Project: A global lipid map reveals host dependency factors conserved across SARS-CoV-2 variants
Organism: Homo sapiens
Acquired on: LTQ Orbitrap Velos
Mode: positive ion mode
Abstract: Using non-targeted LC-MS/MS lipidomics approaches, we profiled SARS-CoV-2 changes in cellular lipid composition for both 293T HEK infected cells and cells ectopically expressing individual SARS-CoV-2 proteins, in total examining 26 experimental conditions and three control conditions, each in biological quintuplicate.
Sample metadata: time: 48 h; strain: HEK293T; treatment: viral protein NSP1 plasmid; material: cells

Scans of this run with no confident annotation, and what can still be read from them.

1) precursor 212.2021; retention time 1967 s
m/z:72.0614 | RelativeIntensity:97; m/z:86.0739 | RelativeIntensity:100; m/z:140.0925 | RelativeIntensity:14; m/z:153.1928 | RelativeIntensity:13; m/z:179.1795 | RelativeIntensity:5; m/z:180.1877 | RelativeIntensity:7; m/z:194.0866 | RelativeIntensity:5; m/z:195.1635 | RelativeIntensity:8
Ion formula probably C13H26NO+. A better scan would help confirm this. Some main peaks are unassigned, so the spectrum may be mixed.

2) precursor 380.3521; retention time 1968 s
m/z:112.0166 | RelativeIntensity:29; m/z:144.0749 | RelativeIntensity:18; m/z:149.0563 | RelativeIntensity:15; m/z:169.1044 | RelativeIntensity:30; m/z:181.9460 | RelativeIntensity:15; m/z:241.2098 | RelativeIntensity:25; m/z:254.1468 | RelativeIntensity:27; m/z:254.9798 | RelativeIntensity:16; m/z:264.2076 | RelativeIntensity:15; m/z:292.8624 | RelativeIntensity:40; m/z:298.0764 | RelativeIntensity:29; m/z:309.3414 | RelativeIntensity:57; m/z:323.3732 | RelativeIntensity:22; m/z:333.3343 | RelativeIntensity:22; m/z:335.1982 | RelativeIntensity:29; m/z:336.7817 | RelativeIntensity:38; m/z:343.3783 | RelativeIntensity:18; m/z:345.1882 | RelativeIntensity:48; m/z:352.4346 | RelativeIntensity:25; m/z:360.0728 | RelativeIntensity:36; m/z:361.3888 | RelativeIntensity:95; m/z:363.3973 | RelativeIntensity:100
Ion formula probably C22H47NNaO2+. Another ion of the same compound would help confirm this.

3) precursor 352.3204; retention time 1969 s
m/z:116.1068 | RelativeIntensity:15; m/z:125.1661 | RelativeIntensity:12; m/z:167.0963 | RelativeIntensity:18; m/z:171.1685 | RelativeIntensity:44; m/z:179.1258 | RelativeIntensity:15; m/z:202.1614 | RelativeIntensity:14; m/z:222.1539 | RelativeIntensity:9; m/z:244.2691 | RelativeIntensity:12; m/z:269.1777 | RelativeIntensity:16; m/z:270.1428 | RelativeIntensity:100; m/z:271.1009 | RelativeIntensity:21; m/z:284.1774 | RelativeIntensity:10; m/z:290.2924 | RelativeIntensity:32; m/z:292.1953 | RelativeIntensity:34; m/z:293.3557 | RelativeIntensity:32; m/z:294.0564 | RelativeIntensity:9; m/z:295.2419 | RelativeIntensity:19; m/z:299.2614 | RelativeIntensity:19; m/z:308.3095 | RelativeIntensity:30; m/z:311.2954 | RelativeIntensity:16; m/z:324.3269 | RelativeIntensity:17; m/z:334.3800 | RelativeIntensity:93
Ion formula probably C20H43NNaO2+. Another ion of the same compound would help confirm this. Some main peaks are unassigned, so the spectrum may be mixed.

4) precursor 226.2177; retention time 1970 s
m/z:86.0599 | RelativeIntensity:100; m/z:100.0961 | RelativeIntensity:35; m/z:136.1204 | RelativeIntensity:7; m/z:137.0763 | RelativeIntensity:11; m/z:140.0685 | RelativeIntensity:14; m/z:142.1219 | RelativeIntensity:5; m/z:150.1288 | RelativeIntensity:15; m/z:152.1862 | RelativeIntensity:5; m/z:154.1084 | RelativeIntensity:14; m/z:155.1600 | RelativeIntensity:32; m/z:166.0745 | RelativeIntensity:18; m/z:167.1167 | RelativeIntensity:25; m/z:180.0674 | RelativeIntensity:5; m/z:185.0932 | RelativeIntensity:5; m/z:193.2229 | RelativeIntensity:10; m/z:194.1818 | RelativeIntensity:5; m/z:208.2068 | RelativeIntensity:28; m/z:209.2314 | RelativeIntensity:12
Likely formula C14H27NO ([M+H]+, ion C14H28NO+). Some main peaks are unassigned, so the spectrum may be mixed.

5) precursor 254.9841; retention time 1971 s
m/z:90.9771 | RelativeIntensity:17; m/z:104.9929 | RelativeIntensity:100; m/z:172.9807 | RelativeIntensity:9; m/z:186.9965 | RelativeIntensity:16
Likely salt cluster ion: C5H7O6Na4+.

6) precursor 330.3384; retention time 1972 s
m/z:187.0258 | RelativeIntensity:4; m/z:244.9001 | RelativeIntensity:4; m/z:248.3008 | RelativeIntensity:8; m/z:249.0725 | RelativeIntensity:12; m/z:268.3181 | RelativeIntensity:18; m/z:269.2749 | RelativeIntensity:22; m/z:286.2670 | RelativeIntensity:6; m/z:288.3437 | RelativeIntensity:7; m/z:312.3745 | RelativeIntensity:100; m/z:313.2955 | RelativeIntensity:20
Ion formula probably C20H44NO2+. Some main peaks are unassigned, so the spectrum may be mixed.

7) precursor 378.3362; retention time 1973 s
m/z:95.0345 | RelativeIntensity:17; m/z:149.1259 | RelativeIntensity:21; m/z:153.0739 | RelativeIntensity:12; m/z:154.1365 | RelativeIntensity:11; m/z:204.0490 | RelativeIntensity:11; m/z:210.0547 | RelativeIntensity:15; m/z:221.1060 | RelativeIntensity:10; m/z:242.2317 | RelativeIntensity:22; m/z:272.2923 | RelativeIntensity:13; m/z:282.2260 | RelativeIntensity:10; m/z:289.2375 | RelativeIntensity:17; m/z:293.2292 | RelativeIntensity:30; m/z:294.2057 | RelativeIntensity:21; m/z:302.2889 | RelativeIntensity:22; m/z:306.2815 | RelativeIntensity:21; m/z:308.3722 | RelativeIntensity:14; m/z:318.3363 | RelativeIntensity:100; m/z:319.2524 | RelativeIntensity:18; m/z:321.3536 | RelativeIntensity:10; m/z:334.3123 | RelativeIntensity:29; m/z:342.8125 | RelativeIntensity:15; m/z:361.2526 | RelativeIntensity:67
Ion formula probably C22H45NNaO2+. Another ion of the same compound would help confirm this.

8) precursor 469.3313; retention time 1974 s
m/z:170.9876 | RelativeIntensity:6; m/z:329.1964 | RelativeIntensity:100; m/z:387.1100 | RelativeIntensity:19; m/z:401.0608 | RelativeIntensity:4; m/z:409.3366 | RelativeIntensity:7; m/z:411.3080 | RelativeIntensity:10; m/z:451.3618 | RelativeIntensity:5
Ion formula probably C28H46NaO4+. A better scan would help confirm this. Some main peaks are unassigned, so the spectrum may be mixed.

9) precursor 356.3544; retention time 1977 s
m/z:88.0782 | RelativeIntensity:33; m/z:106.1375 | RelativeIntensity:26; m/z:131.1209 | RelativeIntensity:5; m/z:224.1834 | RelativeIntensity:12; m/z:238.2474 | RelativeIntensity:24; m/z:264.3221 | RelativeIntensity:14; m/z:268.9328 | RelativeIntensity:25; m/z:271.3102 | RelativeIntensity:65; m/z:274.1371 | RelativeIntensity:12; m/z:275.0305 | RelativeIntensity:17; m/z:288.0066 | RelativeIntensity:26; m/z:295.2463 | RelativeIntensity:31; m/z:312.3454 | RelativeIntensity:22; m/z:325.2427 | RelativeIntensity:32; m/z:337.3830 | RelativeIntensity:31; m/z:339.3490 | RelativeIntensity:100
Ion formula probably C22H46NO2+. Some main peaks are unassigned, so the spectrum may be mixed.

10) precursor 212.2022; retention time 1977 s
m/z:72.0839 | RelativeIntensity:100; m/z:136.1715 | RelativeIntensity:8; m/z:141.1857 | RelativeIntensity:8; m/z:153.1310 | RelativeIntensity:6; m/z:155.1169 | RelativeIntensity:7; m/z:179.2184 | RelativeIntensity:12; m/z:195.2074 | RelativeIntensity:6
Ion formula probably C13H26NO+. Some main peaks are unassigned, so the spectrum may be mixed.

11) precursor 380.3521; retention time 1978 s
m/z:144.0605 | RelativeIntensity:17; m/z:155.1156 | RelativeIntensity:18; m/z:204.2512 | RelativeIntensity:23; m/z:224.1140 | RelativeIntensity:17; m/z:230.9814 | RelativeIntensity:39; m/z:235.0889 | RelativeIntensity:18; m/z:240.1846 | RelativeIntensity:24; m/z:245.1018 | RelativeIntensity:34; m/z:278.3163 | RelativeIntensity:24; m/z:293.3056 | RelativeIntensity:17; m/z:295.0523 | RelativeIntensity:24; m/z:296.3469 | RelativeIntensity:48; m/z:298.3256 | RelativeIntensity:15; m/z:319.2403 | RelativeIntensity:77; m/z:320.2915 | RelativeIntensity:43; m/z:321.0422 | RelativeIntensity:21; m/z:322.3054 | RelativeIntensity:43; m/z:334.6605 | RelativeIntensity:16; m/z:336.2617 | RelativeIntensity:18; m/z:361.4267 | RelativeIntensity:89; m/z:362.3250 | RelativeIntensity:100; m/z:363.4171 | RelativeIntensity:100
The ion is C22H47NNaO2+. Another ion of the same compound would help confirm this. Some main peaks are unassigned, so the spectrum may be mixed.

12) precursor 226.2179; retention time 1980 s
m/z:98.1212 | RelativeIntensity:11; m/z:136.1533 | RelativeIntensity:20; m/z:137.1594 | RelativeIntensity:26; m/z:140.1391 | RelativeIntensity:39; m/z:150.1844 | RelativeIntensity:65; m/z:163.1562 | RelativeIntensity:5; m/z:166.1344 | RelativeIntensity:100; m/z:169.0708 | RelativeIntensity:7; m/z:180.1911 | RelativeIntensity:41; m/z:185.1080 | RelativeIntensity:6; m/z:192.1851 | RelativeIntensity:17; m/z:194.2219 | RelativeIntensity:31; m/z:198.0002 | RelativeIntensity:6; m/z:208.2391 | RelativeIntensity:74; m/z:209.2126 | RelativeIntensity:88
Ion formula probably C14H28NO+. A better scan would help confirm this. Some main peaks are unassigned, so the spectrum may be mixed.

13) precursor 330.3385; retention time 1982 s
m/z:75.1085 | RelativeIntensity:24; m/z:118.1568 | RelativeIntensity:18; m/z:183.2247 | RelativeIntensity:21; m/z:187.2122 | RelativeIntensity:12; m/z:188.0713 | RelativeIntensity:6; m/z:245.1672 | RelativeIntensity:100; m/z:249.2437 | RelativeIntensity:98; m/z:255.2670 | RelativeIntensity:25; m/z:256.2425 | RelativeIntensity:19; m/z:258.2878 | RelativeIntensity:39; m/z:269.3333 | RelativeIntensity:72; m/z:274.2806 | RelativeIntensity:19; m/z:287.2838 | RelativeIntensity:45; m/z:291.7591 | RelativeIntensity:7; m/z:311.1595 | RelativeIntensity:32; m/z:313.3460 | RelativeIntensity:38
Ion formula probably C20H44NO2+. Some main peaks are unassigned, so the spectrum may be mixed.

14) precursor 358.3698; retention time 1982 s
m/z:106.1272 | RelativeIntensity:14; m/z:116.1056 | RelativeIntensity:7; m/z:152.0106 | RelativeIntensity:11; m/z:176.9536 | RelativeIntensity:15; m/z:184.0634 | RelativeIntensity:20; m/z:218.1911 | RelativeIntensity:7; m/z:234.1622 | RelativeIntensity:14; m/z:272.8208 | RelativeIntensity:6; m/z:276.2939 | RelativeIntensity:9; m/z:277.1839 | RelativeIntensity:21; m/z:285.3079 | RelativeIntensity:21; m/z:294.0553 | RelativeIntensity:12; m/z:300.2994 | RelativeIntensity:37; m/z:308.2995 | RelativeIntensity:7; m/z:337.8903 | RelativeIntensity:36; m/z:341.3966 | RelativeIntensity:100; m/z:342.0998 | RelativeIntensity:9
Ion formula probably C22H48NO2+.

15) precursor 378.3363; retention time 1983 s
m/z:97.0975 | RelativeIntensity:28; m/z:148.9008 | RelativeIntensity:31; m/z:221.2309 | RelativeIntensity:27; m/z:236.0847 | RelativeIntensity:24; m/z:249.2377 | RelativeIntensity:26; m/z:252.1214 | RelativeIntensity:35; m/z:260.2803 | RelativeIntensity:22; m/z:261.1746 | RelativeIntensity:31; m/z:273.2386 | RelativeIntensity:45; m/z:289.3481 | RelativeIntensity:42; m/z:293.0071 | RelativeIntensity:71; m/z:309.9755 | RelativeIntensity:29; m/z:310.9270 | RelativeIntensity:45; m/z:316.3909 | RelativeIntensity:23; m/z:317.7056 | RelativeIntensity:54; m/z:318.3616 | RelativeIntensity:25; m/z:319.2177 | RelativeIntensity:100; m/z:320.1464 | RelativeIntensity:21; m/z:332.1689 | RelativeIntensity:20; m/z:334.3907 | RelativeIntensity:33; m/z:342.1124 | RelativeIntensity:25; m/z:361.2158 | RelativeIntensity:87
Ion formula probably C22H45NNaO2+. Another ion of the same compound would help confirm this. Some main peaks are unassigned, so the spectrum may be mixed.

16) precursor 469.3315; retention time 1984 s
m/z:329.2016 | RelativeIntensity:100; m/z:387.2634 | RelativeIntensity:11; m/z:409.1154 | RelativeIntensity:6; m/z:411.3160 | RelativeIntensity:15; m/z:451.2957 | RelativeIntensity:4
Ion formula probably C28H46NaO4+. A better scan would help confirm this. Some main peaks are unassigned, so the spectrum may be mixed.

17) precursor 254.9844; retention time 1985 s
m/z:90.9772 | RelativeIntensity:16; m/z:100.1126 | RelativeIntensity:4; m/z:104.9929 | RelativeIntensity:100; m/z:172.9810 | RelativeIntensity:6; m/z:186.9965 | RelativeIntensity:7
Likely salt cluster ion: C5H7O6Na4+.

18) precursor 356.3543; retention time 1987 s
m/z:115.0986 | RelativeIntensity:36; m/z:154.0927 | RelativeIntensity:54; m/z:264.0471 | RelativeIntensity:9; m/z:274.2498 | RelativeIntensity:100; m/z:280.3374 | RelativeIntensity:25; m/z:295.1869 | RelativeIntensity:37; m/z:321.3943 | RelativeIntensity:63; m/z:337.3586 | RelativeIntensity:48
Ion formula probably C22H46NO2+. Some main peaks are unassigned, so the spectrum may be mixed.

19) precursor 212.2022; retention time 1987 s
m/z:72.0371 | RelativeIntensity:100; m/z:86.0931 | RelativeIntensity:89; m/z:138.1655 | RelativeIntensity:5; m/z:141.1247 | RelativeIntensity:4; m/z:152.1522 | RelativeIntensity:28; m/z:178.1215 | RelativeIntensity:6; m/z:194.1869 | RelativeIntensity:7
Ion formula probably C13H26NO+. A better scan would help confirm this. Some main peaks are unassigned, so the spectrum may be mixed.

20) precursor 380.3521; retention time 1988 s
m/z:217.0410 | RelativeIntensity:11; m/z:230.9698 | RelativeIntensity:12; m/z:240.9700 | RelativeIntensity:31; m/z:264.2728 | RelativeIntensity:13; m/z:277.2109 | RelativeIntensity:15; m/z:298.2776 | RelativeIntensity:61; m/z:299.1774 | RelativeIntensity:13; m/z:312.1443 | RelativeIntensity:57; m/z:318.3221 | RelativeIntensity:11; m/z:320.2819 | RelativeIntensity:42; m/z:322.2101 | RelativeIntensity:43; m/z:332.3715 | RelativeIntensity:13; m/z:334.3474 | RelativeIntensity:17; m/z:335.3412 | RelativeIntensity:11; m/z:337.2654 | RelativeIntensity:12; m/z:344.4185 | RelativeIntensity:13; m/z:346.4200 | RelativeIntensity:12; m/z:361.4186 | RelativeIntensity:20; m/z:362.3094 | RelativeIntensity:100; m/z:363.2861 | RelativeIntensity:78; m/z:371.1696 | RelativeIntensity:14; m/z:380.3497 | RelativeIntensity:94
Ion formula probably C22H47NNaO2+. Another ion of the same compound would help confirm this. Some main peaks are unassigned, so the spectrum may be mixed.

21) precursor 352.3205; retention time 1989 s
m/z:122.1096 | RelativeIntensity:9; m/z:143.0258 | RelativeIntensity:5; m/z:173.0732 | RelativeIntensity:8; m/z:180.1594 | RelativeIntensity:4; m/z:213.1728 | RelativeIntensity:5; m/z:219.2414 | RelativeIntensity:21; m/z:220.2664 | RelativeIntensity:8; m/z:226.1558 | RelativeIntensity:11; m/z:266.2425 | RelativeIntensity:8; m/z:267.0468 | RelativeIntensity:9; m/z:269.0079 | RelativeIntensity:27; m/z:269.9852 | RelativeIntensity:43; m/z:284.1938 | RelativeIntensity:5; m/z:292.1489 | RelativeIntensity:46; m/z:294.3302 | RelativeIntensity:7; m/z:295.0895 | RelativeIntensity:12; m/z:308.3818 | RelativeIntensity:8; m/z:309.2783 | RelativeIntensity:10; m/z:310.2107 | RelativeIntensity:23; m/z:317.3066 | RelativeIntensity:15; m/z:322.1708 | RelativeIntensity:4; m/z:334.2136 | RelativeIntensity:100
Ion formula probably C20H43NNaO2+. Another ion of the same compound would help confirm this. Some main peaks are unassigned, so the spectrum may be mixed.

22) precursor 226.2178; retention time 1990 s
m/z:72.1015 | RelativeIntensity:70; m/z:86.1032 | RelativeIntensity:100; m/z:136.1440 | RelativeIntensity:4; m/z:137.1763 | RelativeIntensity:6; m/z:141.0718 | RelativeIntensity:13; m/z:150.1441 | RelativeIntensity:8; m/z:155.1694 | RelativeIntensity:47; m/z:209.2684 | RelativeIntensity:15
Ion formula probably C14H28NO+. A better scan would help confirm this. Some main peaks are unassigned, so the spectrum may be mixed.
